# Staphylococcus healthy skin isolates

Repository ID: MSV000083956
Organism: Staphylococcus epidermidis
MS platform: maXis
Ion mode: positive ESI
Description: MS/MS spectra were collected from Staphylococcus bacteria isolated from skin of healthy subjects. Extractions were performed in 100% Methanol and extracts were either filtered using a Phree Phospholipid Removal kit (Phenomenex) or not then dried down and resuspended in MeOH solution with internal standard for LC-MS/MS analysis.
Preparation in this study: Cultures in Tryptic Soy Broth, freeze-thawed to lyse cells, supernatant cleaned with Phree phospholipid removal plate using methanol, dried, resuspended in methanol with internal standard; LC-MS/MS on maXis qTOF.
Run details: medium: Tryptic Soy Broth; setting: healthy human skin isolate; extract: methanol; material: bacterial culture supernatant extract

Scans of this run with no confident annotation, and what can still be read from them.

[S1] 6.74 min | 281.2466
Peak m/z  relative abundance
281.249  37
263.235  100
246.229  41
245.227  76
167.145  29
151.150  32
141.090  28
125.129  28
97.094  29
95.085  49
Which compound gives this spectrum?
Ion formula C18H33O2+; adduct and structure open.

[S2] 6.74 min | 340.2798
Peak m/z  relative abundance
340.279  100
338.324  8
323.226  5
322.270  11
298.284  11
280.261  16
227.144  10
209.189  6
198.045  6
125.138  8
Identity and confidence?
Ranked ion formulas (unconfirmed): C20H38NO3+ (score 0.70, explains 53%). Top candidate: [M+H]+ of C20H37NO3. Assuming C20H38NO3+: fragment formulas: 322.270 C20H36NO2+, 280.261 C18H34NO+, 209.189 C14H25O+. Neutral losses: H2O to 322.270, C2H4O2 to 280.261.

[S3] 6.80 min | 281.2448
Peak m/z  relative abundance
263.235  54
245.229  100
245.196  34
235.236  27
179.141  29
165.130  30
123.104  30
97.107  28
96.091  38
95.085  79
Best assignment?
Tentative composition C18H33O2+.
